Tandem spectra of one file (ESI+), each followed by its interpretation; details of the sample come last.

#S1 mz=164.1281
- (58.0656,437) C3H8N+
- (62.9821,255)
- (88.0755,99) C4H10NO+ loss of C3H8O2
- (102.0913,1151) C5H12NO+ loss of C2H6O2
- (120.1019,1760) C5H14NO2+ loss of C2H4O
- (130.0650,105)
- (132.0807,155)
- (164.1281,9999) C7H18NO3+ precursor
Call: [M]+ of C7H18NO3, probably tris(2-hydroxyethyl)-methylazanium, C[N+](CCO)(CCO)CCO. RT 15 s.
Possible structures for C7H18NO3 [M]+ (probability): tris(2-hydroxyethyl)-methylazanium, C[N+](CCO)(CCO)CCO (0.73); other (0.27)

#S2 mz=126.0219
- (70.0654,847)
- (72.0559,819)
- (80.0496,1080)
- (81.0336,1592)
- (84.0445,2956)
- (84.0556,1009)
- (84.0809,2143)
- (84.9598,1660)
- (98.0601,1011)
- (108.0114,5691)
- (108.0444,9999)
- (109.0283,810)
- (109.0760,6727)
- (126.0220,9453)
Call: Ion formula probably C2H8NO3S+. RT 20 s.

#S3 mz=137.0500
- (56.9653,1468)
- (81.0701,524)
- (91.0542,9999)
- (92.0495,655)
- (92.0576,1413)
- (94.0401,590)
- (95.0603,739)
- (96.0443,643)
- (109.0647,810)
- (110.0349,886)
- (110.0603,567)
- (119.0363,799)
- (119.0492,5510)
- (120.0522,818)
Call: Not annotated. RT 24 s.

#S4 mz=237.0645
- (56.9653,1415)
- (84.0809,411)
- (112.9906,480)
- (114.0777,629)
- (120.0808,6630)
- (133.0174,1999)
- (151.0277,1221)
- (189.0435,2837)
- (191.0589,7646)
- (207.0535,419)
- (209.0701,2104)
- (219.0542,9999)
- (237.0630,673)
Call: Reads as metal adduct ion. RT 37 s.

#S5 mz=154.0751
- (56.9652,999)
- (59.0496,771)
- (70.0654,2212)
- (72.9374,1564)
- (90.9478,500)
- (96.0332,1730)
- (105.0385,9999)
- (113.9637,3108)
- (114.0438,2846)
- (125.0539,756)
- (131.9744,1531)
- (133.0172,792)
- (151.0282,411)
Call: Small ions: 59.0496 C3H7O+. RT 38 s.

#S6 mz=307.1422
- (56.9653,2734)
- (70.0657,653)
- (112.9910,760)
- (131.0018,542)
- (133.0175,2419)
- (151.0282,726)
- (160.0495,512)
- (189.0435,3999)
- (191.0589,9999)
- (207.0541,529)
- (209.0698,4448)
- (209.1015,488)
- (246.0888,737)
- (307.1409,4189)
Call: Reads as calcium adduct ion (CaC12H27O6+). RT 38 s.

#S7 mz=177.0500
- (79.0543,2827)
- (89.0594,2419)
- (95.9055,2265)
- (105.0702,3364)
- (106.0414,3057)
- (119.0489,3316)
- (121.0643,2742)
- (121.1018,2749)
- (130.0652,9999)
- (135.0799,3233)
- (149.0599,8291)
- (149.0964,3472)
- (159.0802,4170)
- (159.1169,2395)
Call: Small ions: 130.0652 C9H8N+, 89.0594 C4H9O2+. RT 194 s.

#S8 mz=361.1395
- (58.9390,633)
- (75.9430,646)
- (89.0598,809) C4H9O2+
- (91.9132,1193)
- (176.0719,669)
- (178.0865,1020) C10H12NO2+
- (178.9683,686)
- (255.1122,3701) C15H15N2O2+
- (273.1228,9999) C15H17N2O3+ loss of C3H4O3
- (283.1070,3025) C16H15N2O3+ loss of C2H6O3
- (298.7460,751)
- (301.1190,5146) C16H17N2O4+ loss of C2H4O2
- (333.1424,1226)
- (361.1399,5424) C18H21N2O6+ precursor
Call: Likely formula C18H20N2O6 ([M+H]+, ion C18H21N2O6+). RT 202 s.

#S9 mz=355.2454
- (73.0286,655) C3H5O2+
- (82.1075,403)
- (89.0600,3618)
- (93.0700,928) C7H9+
- (102.0676,681)
- (103.0540,461) C8H7+
- (121.0644,3069) C8H9O+
- (133.0858,1477)
- (165.0907,474) C10H13O2+
- (194.2222,421)
- (220.0273,425)
- (355.2453,9999) C18H36NaO5+ precursor
Call: Likely formula C18H36O5 ([M+Na]+, ion C18H36NaO5+). This ion alone may not settle the call. RT 262 s.

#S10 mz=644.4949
- (57.0703,3711) C4H9+
- (71.0857,2361) C5H11+
- (80.8692,792)
- (85.1013,1069) C6H13+
- (89.0597,9999) C4H9O2+
- (133.0859,3850) C6H13O3+
- (305.9013,727)
- (376.4500,726)
- (634.1682,818)
Call: [M+NH4]+ of C32H66O11; a weak lead is CCCCCCCCCCCCOCCOCCOCCOCCOCCOCCOCCOCCOCCOCCO or something close to it. Class: Organooxygen compounds. RT 399 s.
Possible structures for C32H66O11 [M+NH4]+ (probability): CCCCCCCCCCCCOCCOCCOCCOCCOCCOCCOCCOCCOCCOCCO (0.51); other (0.49)

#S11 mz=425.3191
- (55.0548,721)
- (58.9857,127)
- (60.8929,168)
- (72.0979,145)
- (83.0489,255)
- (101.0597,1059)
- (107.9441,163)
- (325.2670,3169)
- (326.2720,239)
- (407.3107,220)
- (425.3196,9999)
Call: Small ions: 101.0597 C5H9O2+, 55.0548 C4H7+. Tentative formulas, best first: C24H45N2O2S+ (77% of fragment height). RT 446 s.

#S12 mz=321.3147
- (55.0547,3442) C4H7+
- (57.0703,3278) C4H9+
- (67.0546,3110) C5H7+
- (69.0702,6801) C5H9+
- (81.0699,6601) C6H9+
- (83.0856,7280) C6H11+
- (95.0854,5947) C7H11+
- (97.1011,6430) C7H13+
- (109.1012,4609) C8H13+
- (111.1169,2888) C8H15+
- (121.1010,4160) C9H13+
- (135.1165,4133) C10H15+
- (303.3046,4787) C22H39+ loss of H2O
- (321.3158,9999) C22H41O+ precursor
Call: Likely formula C22H42O2 ([M+H-H2O]+, ion C22H41O+). RT 495 s.

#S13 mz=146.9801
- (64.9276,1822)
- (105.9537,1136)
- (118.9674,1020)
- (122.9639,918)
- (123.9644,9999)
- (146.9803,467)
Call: Reads as inorganic or metal-containing ion. RT 716 s.

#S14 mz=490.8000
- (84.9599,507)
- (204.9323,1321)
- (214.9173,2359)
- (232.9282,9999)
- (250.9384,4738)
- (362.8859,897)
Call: Reads as inorganic or metal-containing ion. RT 720 s.

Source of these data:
Sample origin: Homo sapiens
Acquired on: Q Exactive
Preparation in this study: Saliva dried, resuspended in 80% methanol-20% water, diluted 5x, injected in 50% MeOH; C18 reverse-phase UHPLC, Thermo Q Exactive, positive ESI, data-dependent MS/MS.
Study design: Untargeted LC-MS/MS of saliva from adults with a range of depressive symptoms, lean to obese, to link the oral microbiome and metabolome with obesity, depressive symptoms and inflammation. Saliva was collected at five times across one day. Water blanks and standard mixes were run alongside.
Time: 10:00 h
Extract: 80% methanol
Material: saliva
Study: SEED - Saliva Dataset
Accession: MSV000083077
